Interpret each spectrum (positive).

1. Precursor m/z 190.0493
89.0405; 3 | 116.0495; 18 <C8H6N+> | 117.0469; 3 | 117.0589; 3 | 144.0438; 100 <C9H6NO+> | 145.0455; 16 | 146.0474; 4 | 149.0676; 3 | 162.0547; 34 <C9H8NO2+> | 190.0520; 3
[M+H]+ of C10H7NO3, probably Kynurenic acid, O=C(O)c1cc(=O)c2ccccc2[nH]1. This scan alone may not settle the call. Estimated probability 0.74. Retention time: 48 s.
Chance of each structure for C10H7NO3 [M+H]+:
Kynurenic acid, O=C(O)c1cc(=O)c2ccccc2[nH]1: 0.74
8-hydroxy-2-quinolinecarboxylic acid, O=C(O)c1ccc2cccc(O)c2n1: 0.05
none of these: 0.21

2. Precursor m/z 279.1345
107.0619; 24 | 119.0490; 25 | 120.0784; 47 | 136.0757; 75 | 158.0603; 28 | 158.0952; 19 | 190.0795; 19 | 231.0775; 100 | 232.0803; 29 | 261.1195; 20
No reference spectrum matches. Candidate ion formulas, none certain: C14H19N2O4+, score 0.44. Retention time: 49 s.

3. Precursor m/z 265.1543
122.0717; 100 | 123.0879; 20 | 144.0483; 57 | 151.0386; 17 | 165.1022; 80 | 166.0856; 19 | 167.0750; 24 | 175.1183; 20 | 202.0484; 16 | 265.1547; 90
Best ion formula, uncertain: C14H21N2O3+. The call may need more than this one scan. Retention time: 52 s.

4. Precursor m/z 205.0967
115.0534; 22 <C9H7+> | 117.0594; 28 | 118.0649; 100 <C8H8N+> | 130.0645; 25 <C9H8N+> | 132.0806; 24 <C9H10N+> | 142.0654; 32 <C10H8N+> | 143.0720; 34 <C10H9N+•> | 144.0786; 43 | 146.0591; 75 <C9H8NO+> | 162.0538; 31 <C9H8NO2+>
[M+H]+ of C11H12N2O2; best candidate, uncertain: Tryptophan, NC(Cc1c[nH]c2ccccc12)C(=O)O. Estimated probability 0.69. Retention time: 53 s.
Chance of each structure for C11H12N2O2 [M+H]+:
Tryptophan, NC(Cc1c[nH]c2ccccc12)C(=O)O: 0.69
none of these: 0.31

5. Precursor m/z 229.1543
110.0971; 17 <C7H12N+> | 114.0558; 10 <C5H8NO2+> | 116.0706; 26 <C5H10NO2+> | 138.0907; 100 <C8H12NO+> | 140.0716; 10 <C7H10NO2+> | 166.0886; 16 | 166.1223; 14 <C10H16NO+> | 168.0667; 13 | 184.0952; 20 <C9H14NO3+> | 184.1321; 40 <C10H18NO2+>
Ion C11H21N2O3+, likely [M+H]+ of C11H20N2O3; structure open. Estimated probability 0.77. Retention time: 61 s.

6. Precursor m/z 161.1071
91.0546; 9 <C7H7+> | 103.0513; 9 | 115.0552; 23 <C9H7+> | 116.0623; 9 | 117.0687; 16 <C9H9+> | 128.0550; 10 | 143.0728; 55 <C10H9N+•> | 144.0805; 100 <C10H10N+> | 145.0846; 28 | 155.0573; 14
[M+H]+ of C10H12N2, probably Tryptamine, NCCc1c[nH]c2ccccc12. Estimated probability 0.80. Retention time: 79 s.
Chance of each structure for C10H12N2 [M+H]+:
Tryptamine, NCCc1c[nH]c2ccccc12: 0.80
none of these: 0.20

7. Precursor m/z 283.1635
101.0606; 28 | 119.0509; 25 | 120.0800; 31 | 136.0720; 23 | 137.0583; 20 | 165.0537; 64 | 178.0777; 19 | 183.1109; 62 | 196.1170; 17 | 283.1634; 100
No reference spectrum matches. No confident formula. Low-mass fragments fit 101.0606 C5H9O2+. Retention time: 80 s.

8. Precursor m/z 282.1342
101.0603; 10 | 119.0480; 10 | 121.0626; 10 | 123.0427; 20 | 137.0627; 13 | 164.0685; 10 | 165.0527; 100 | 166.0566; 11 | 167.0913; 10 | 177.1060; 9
The ion is C14H20NO5+. Some main peaks are unassigned, so the spectrum may be mixed. Retention time: 92 s.

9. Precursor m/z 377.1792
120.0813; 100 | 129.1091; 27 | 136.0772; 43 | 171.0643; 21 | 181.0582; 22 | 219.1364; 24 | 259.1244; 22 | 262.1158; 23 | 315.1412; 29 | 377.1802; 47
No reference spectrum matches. No confident formula. Low-mass fragments fit 120.0813 C8H10N+. Retention time: 97 s.

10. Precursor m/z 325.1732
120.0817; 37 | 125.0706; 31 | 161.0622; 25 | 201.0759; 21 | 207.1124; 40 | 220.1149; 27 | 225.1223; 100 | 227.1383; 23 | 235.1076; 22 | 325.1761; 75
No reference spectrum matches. No confident formula. Low-mass fragments fit 120.0817 C8H10N+. Retention time: 99 s.

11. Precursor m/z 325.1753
96.0469; 29 | 109.0993; 25 | 120.0796; 30 <C8H10N+> | 125.0729; 33 | 131.0822; 23 <C5H11N2O2+> | 207.1107; 48 | 220.1205; 63 <C12H16N2O2+•> | 225.1235; 100 <C11H17N2O3+> | 239.0775; 22 <C11H13NO5+•> | 325.1745; 38 <precursor>
Best ion formula, uncertain: C16H25N2O5+. The call may need more than this one scan. Estimated probability 0.70. Retention time: 100 s.

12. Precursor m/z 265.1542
96.0448; 15 <C5H6NO+> | 103.0562; 24 | 110.0708; 18 | 120.0251; 11 | 120.0791; 100 | 163.1315; 14 | 164.1028; 10 | 165.0993; 11 | 168.0591; 14 | 220.1408; 10
Best ion formula, uncertain: C14H21N2O3+. Estimated probability 0.57. Retention time: 108 s.

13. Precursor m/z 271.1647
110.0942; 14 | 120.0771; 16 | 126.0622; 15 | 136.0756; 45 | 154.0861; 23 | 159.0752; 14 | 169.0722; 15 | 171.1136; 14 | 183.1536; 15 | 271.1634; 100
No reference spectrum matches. Candidate ion formulas, none certain: C13H23N2O4+, score 0.14. Retention time: 124 s.

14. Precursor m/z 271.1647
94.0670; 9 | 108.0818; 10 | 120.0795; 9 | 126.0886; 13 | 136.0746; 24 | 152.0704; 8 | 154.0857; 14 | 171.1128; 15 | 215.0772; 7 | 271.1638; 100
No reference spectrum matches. Candidate ion formulas, none certain: C13H23N2O4+, score 0.69. The first would be C13H22N2O4 as [M+H]+. Assuming C13H23N2O4+: main product ions: 171.1128 C8H15N2O2+, 154.0857 C8H12NO2+, 152.0704 C8H10NO2+, 136.0746 C8H10NO+, 120.0795 C8H10N+, 108.0818 C7H10N+. Retention time: 137 s.

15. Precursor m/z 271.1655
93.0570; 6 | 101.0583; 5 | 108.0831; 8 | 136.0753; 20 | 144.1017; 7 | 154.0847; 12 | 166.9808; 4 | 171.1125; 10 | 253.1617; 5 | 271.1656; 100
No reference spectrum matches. No confident formula. Retention time: 138 s.

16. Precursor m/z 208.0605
107.0483; 9 <C7H7O+> | 116.0506; 39 <C8H6N+> | 134.0617; 21 | 144.0458; 48 | 145.0481; 9 | 148.0395; 20 <C8H6NO2+> | 150.0903; 10 | 162.0547; 100 <C9H8NO2+> | 163.0579; 25 | 166.0447; 9
Best ion formula, uncertain: C10H10NO4+. The call may need more than this one scan. Estimated probability 0.65. Retention time: 142 s.
Chance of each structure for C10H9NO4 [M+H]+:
2-(7-hydroxy-2-oxo-1,3-dihydroindol-3-yl)acetic acid, O=C(O)CC1C(=O)Nc2c(O)cccc21: 0.07
2-(6-hydroxy-2-oxo-1,3-dihydroindol-3-yl)acetic acid, O=C(O)CC1C(=O)Nc2cc(O)ccc21: 0.03
none of these: 0.90

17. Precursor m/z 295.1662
107.0512; 17 | 110.0702; 14 | 119.0506; 16 | 129.1021; 17 <C6H13N2O+> | 133.0755; 23 <C8H9N2+> | 136.0756; 80 <C8H10NO+> | 195.1117; 57 <C10H15N2O2+> | 197.1299; 33 | 233.0138; 15 | 295.1632; 100
Ion C15H23N2O4+, likely [M+H]+ of C15H22N2O4; structure open. Estimated probability 0.75. Retention time: 145 s.
Chance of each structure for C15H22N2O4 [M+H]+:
2-(6-aminohexanoylamino)-3-(4-hydroxyphenyl)propanoic acid, NCCCCCC(=O)NC(Cc1ccc(O)cc1)C(=O)O: 0.09
H-Tyr-Ile-OH, CCC(C)C(NC(=O)C(N)Cc1ccc(O)cc1)C(=O)O: 0.04
none of these: 0.87

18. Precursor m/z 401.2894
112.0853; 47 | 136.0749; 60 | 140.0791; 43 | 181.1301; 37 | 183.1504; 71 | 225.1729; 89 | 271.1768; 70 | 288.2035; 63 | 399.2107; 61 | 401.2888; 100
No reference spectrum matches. No confident formula. Retention time: 146 s.

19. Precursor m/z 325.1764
107.0590; 9 <C6H7N2+> | 130.0528; 7 | 164.1107; 7 | 182.1178; 10 <C10H16NO2+> | 189.1032; 15 <C11H13N2O+> | 207.1126; 100 <C11H15N2O2+> | 208.1147; 10 | 220.1181; 21 <C9H18NO5+> | 225.1224; 14 <C11H17N2O3+> | 325.1767; 53 <precursor>
Best ion formula, uncertain: C16H25N2O5+. This scan alone may not settle the call. Estimated probability 0.80. Retention time: 148 s.

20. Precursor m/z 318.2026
114.0929; 15 | 129.1011; 9 <C6H13N2O+> | 136.0741; 10 | 143.1154; 19 | 150.0554; 16 <C8H8NO2+> | 159.1118; 100 <C7H15N2O2+> | 160.1149; 25 | 173.1289; 33 <C8H17N2O2+> | 187.1068; 12 <C8H15N2O3+> | 316.1210; 8
Ion C14H28N3O5+, likely [M+H]+ of C14H27N3O5; structure open. Estimated probability 0.77. Retention time: 149 s.
Chance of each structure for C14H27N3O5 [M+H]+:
Ser-Val-Leu, CC(C)CC(NC(=O)C(NC(=O)C(N)CO)C(C)C)C(=O)O: 0.07
Ser-Val-Ile, CCC(C)C(NC(=O)C(NC(=O)C(N)CO)C(C)C)C(=O)O: 0.03
none of these: 0.90

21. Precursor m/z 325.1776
101.0593; 7 <C5H9O2+> | 107.0646; 9 | 108.0447; 10 <C6H6NO+> | 129.1021; 8 <C6H13N2O+> | 189.0996; 20 | 207.1123; 100 <C11H15N2O2+> | 208.1158; 15 | 220.1196; 21 <C12H16N2O2+•> | 225.1221; 7 <C11H17N2O3+> | 325.1758; 51 <precursor>
Best ion formula, uncertain: C16H25N2O5+. This scan alone may not settle the call. Estimated probability 0.76. Retention time: 149 s.

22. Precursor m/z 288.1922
116.0708; 19 <C5H10NO2+> | 117.0706; 15 <C9H9+> | 129.1022; 100 <C6H13N2O+> | 130.1043; 13 | 132.1016; 15 <C6H14NO2+> | 143.1188; 69 <C7H15N2O+> | 144.0748; 15 | 144.1037; 14 | 196.0726; 13 | 244.1164; 13
Ion C13H26N3O4+, likely [M+H]+ of C13H25N3O4; structure open. Estimated probability 0.80. Retention time: 152 s.
Chance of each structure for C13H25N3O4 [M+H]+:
Val-Gly-Ile, CCC(C)C(NC(=O)CNC(=O)C(N)C(C)C)C(=O)O: 0.08
Gly-Val-Ile, CCC(C)C(NC(=O)C(NC(=O)CN)C(C)C)C(=O)O: 0.04
Gly-Ile-Val, CCC(C)C(NC(=O)CN)C(=O)NC(C(=O)O)C(C)C: 0.03
none of these: 0.85

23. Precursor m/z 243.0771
105.0712; 5 | 142.0680; 6 | 170.0606; 40 <C11H8NO+> | 179.0599; 12 <C12H7N2+> | 180.0669; 8 | 197.0707; 100 <C12H9N2O+> | 198.0759; 19 | 215.0800; 63 <C12H11N2O2+> | 216.0861; 12 | 225.0623; 8
Ion C13H11N2O3+, likely [M+H]+ of C13H10N2O3; structure open. This scan alone may not settle the call. Estimated probability 0.72. Retention time: 153 s.

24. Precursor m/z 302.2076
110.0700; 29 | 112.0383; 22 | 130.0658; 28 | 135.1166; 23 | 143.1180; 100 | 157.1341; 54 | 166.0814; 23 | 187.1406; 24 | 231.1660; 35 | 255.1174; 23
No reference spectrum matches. No confident formula. Low-mass fragments fit 157.1341 C8H17N2O+, 135.1166 C10H15+. Retention time: 153 s.

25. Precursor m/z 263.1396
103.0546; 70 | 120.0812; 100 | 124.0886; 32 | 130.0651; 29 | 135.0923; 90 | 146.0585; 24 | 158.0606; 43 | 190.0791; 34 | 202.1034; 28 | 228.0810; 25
Best ion formula, uncertain: C14H19N2O3+. Some main peaks are unassigned, so the spectrum may be mixed. Retention time: 156 s.

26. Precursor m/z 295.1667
97.0766; 15 <C5H9N2+> | 129.1014; 6 <C6H13N2O+> | 133.0753; 28 <C8H9N2+> | 136.0633; 9 | 177.1026; 7 <C10H13N2O+> | 179.1187; 6 <C10H15N2O+> | 195.1128; 100 <C10H15N2O2+> | 196.1161; 9 | 197.1289; 21 <C10H17N2O2+> | 295.1669; 69 <precursor>
Best ion formula, uncertain: C15H23N2O4+. This scan alone may not settle the call. Estimated probability 0.89. Retention time: 157 s.

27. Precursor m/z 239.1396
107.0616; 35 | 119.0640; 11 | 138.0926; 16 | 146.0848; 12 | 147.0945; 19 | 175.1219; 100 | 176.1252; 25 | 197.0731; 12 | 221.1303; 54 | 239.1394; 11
Best ion formula, uncertain: C12H19N2O3+. This scan alone may not settle the call. Retention time: 160 s.

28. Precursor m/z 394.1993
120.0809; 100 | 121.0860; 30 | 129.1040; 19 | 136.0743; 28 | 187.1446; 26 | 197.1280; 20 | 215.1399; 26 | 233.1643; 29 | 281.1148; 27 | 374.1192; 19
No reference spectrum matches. No confident formula. Low-mass fragments fit 120.0809 C8H10N+. Retention time: 162 s.

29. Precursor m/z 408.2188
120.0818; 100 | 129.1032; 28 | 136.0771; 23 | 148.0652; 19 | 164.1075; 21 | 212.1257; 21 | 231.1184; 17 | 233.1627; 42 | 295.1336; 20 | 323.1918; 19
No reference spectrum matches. No confident formula. Low-mass fragments fit 164.1075 C10H14NO+, 129.1032 C6H13N2O+, 120.0818 C8H10N+. Retention time: 168 s.

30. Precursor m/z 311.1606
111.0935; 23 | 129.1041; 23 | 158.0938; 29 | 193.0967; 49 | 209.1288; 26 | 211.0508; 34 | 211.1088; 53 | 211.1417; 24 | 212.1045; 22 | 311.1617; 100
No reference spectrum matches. No confident formula. Retention time: 171 s.

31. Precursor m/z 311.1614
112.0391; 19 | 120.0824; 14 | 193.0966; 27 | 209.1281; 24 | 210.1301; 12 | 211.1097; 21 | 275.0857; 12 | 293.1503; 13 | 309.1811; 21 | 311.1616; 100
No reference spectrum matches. No confident formula. Losses from the precursor: H2O to 293.1503. Low-mass fragments fit 112.0391 C5H6NO2+. Retention time: 176 s.

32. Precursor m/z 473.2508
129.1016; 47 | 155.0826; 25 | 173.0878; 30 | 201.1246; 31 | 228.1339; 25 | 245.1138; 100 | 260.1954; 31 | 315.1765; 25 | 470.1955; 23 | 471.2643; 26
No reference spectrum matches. No confident formula. Retention time: 176 s.

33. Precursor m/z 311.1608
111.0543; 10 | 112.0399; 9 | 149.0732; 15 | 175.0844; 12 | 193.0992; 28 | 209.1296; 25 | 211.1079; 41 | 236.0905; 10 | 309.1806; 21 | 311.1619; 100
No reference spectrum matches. No confident formula. Low-mass fragments fit 112.0399 C5H6NO2+. Retention time: 177 s.

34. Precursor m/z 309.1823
109.0772; 13 | 112.0402; 11 <C5H6NO2+> | 139.0400; 14 <C7H7O3+> | 147.0911; 27 <C9H11N2+> | 181.0479; 11 <C9H9O4+> | 193.0978; 22 <C10H13N2O2+> | 209.1296; 84 <C11H17N2O2+> | 210.1326; 11 | 211.1092; 26 | 309.1827; 100 <precursor>
Best ion formula, uncertain: C16H25N2O4+. Estimated probability 0.67. Retention time: 182 s.

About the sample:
Source: Homo sapiens
Mass spectrometer: maXis
Study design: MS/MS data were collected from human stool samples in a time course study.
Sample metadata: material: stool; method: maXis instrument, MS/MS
Project: Human Stool Study from Human Stool
Repository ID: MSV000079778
